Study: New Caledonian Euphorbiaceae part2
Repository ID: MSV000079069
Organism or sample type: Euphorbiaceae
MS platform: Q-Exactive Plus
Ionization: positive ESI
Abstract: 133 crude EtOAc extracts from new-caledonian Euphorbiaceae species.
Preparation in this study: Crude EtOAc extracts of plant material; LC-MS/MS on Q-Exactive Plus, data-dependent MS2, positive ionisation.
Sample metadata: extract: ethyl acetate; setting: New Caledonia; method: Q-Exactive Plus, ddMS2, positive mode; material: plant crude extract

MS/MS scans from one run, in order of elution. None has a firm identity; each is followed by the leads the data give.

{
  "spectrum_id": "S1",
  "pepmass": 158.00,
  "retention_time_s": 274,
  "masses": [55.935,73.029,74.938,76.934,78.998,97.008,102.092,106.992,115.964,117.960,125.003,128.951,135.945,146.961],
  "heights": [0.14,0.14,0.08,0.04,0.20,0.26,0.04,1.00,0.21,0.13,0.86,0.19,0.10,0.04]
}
Likely inorganic or metal-containing ion. A better scan would help confirm this.

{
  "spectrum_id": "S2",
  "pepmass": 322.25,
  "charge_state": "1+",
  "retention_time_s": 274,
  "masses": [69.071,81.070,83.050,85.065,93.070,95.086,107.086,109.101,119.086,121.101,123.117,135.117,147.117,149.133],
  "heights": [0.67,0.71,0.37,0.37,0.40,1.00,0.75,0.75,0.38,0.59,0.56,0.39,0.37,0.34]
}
Small ions: 149.133 C11H17+, 147.117 C11H15+, 123.117 C9H15+, 119.086 C9H11+, 109.101 C8H13+, 107.086 C8H11+, 95.086 C7H11+, 93.070 C7H9+, 85.065 C5H9O+, 83.050 C5H7O+, 81.070 C6H9+, 69.071 C5H9+.

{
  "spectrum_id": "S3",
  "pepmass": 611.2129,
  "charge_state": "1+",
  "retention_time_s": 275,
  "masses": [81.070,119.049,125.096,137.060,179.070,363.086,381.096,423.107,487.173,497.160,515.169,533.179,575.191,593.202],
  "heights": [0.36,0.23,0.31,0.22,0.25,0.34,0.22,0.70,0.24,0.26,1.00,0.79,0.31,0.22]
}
Small ions: 125.096 C8H13O+, 81.070 C6H9+.

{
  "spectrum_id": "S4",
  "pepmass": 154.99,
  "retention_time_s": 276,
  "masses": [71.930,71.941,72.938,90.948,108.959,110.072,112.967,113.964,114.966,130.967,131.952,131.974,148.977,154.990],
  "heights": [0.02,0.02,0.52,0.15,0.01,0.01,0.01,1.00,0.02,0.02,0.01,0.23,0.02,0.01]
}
Likely inorganic or metal-containing ion.

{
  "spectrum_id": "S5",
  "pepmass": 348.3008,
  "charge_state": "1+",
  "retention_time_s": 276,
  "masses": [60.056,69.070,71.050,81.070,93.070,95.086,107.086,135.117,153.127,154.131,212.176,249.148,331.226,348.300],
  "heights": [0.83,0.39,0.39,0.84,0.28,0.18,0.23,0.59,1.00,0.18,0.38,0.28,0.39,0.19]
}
Small ions: 107.086 C8H11+, 95.086 C7H11+, 93.070 C7H9+, 81.070 C6H9+, 71.050 C4H7O+, 69.070 C5H9+.

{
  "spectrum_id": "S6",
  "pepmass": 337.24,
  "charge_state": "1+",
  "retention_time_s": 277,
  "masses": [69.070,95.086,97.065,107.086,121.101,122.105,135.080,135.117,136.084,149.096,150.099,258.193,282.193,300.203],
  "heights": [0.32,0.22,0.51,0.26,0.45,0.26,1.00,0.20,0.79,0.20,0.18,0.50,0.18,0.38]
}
Small ions: 107.086 C8H11+, 97.065 C6H9O+, 95.086 C7H11+, 69.070 C5H9+.

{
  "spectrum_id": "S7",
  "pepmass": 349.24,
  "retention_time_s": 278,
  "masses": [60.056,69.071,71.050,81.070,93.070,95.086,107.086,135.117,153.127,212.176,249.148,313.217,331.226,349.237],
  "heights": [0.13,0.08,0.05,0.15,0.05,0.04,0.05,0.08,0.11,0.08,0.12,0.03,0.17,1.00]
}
Small ions: 107.086 C8H11+, 95.086 C7H11+, 93.070 C7H9+, 81.070 C6H9+, 71.050 C4H7O+, 69.071 C5H9+.

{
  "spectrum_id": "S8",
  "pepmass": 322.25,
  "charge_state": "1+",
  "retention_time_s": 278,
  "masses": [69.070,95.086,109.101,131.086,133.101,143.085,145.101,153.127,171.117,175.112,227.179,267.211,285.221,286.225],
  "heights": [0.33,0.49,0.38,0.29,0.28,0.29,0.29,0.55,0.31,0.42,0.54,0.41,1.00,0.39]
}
Small ions: 171.117 C13H15+, 145.101 C11H13+, 143.085 C11H11+, 133.101 C10H13+, 131.086 C10H11+, 109.101 C8H13+, 95.086 C7H11+, 69.070 C5H9+.

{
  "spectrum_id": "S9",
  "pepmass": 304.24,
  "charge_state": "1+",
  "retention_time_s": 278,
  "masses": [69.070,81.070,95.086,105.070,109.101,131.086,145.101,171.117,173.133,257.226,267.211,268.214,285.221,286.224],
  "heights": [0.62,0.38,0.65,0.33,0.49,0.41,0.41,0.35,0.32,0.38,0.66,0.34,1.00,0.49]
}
Small ions: 173.133 C13H17+, 171.117 C13H15+, 145.101 C11H13+, 131.086 C10H11+, 109.101 C8H13+, 105.070 C8H9+, 95.086 C7H11+, 81.070 C6H9+, 69.070 C5H9+.

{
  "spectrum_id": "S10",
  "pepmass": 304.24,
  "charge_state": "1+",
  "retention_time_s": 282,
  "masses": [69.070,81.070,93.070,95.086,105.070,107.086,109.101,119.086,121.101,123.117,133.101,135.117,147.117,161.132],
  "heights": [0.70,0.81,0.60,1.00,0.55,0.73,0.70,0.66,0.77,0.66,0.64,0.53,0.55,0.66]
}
Small ions: 161.132 C12H17+, 147.117 C11H15+, 133.101 C10H13+, 123.117 C9H15+, 119.086 C9H11+, 109.101 C8H13+, 107.086 C8H11+, 105.070 C8H9+, 95.086 C7H11+, 93.070 C7H9+, 81.070 C6H9+, 69.070 C5H9+.

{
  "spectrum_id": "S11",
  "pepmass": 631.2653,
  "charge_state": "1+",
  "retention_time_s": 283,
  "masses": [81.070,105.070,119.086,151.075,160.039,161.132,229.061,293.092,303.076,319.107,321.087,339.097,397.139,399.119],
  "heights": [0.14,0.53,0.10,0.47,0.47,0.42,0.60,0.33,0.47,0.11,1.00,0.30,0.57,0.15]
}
Small ions: 161.132 C12H17+, 119.086 C9H11+, 105.070 C8H9+, 81.070 C6H9+.

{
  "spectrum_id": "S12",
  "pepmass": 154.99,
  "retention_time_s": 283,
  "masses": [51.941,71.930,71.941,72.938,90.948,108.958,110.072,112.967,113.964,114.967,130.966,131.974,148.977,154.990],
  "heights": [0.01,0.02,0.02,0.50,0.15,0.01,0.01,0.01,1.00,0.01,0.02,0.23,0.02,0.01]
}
Likely inorganic or metal-containing ion.

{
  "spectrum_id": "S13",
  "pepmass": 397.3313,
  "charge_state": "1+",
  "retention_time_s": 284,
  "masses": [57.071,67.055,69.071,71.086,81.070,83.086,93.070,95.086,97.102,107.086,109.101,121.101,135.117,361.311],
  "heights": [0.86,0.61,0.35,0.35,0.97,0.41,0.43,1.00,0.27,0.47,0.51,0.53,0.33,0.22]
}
Small ions: 109.101 C8H13+, 107.086 C8H11+, 97.102 C7H13+, 95.086 C7H11+, 93.070 C7H9+, 83.086 C6H11+, 81.070 C6H9+, 71.086 C5H11+, 69.071 C5H9+, 67.055 C5H7+, 57.071 C4H9+.

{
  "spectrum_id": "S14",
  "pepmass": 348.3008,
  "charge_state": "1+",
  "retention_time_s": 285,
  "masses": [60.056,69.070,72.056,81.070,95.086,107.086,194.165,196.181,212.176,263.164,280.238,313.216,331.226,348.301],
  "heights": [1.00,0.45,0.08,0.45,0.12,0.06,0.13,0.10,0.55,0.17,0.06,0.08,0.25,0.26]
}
Small ions: 107.086 C8H11+, 95.086 C7H11+, 81.070 C6H9+, 72.056 C2H6N3+, 69.070 C5H9+.

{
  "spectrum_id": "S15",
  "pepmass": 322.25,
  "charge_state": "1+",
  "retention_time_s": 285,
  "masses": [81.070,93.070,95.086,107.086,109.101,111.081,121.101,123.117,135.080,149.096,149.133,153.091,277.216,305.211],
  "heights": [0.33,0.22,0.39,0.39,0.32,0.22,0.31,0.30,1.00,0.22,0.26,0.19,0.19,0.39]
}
Small ions: 149.133 C11H17+, 149.096 C10H13O+, 135.080 C9H11O+, 123.117 C9H15+, 111.081 C7H11O+, 109.101 C8H13+, 107.086 C8H11+, 95.086 C7H11+, 93.070 C7H9+, 81.070 C6H9+.

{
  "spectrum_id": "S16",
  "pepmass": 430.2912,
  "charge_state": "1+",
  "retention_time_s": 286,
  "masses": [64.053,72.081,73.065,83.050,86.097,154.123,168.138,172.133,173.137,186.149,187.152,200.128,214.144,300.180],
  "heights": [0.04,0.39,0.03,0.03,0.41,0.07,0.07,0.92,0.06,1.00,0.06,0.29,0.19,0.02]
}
Small ions: 168.138 C10H18NO+, 86.097 C5H12N+, 72.081 C4H10N+.

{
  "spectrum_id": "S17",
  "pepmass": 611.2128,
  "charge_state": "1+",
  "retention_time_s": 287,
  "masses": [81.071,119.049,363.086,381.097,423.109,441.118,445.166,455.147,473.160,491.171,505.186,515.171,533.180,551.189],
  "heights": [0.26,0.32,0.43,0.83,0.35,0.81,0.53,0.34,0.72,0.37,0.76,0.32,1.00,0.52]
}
Small ions: 81.071 C6H9+.

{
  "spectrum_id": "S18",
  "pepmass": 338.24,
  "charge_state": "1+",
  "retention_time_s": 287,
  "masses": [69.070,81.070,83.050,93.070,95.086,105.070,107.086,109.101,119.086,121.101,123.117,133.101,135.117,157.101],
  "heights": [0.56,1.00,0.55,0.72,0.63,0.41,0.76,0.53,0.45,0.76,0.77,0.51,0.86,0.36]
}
Ion formula probably C20H33O4+. What was isolated is the M+1 isotope of that ion.

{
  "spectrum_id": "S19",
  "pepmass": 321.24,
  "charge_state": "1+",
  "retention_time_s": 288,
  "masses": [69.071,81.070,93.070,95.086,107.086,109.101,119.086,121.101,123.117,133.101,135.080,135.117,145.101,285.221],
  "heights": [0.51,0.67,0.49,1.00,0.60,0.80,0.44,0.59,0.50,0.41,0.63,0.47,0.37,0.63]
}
Small ions: 123.117 C9H15+, 119.086 C9H11+, 109.101 C8H13+, 107.086 C8H11+, 95.086 C7H11+, 93.070 C7H9+, 81.070 C6H9+, 69.071 C5H9+.

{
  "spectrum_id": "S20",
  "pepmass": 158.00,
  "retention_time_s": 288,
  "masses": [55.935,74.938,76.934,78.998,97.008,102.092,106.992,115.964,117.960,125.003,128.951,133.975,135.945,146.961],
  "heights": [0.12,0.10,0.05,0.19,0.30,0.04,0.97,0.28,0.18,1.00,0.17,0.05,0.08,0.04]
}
Likely inorganic or metal-containing ion. A better scan would help confirm this.

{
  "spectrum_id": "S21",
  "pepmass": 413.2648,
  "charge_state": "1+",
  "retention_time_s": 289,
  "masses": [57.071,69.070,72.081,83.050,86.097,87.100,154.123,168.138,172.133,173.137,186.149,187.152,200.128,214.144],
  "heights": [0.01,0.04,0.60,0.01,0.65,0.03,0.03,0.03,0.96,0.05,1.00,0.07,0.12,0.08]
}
Small ions: 86.097 C5H12N+, 72.081 C4H10N+.

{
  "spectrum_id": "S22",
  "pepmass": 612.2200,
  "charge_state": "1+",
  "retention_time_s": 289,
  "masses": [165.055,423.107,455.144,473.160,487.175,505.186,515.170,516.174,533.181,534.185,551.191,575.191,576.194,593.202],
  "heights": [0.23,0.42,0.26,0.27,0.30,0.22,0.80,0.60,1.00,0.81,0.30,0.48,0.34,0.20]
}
Not annotated.

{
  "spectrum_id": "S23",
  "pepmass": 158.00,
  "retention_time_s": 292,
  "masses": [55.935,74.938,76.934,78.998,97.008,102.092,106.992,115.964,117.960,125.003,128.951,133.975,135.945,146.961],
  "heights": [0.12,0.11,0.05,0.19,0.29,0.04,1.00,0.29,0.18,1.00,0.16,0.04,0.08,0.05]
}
Likely inorganic or metal-containing ion. A better scan would help confirm this.

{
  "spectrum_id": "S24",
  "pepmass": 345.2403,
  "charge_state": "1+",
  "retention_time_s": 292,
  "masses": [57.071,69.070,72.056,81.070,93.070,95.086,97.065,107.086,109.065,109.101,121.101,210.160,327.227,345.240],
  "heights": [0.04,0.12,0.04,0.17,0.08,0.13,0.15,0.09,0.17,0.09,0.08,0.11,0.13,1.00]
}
Small ions: 109.101 C8H13+, 109.065 C7H9O+, 107.086 C8H11+, 97.065 C6H9O+, 95.086 C7H11+, 93.070 C7H9+, 81.070 C6H9+, 72.056 C2H6N3+, 69.070 C5H9+, 57.071 C4H9+.

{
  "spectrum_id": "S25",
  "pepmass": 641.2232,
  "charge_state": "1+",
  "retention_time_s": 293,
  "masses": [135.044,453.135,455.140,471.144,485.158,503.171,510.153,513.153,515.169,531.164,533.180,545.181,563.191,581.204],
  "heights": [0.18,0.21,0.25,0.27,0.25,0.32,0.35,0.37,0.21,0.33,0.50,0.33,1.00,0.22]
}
Unknown.

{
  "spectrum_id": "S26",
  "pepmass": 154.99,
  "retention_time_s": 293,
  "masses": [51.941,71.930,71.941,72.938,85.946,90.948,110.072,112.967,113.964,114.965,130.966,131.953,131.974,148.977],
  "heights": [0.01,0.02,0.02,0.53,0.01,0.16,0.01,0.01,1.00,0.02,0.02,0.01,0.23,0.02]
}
Likely inorganic or metal-containing ion.

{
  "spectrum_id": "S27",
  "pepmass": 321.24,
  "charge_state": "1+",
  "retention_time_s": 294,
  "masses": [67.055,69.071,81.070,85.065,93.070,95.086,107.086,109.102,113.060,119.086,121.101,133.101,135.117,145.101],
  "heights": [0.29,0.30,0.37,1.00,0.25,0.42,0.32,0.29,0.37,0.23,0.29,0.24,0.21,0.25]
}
Small ions: 119.086 C9H11+, 113.060 C6H9O2+, 109.102 C8H13+, 107.086 C8H11+, 95.086 C7H11+, 93.070 C7H9+, 85.065 C5H9O+, 81.070 C6H9+, 69.071 C5H9+, 67.055 C5H7+.

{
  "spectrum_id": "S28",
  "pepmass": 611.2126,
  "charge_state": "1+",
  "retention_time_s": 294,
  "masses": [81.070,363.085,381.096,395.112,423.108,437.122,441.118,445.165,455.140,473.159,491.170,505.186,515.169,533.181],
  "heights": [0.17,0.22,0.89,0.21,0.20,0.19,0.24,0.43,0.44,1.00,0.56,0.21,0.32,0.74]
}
Small ions: 81.070 C6H9+.

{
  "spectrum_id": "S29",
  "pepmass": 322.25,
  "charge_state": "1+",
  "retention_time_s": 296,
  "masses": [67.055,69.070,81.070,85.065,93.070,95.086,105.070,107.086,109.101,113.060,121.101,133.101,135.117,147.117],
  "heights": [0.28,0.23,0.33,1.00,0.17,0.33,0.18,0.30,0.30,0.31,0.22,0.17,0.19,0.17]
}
Small ions: 147.117 C11H15+, 133.101 C10H13+, 113.060 C6H9O2+, 109.101 C8H13+, 107.086 C8H11+, 105.070 C8H9+, 95.086 C7H11+, 93.070 C7H9+, 85.065 C5H9O+, 81.070 C6H9+, 69.070 C5H9+, 67.055 C5H7+.
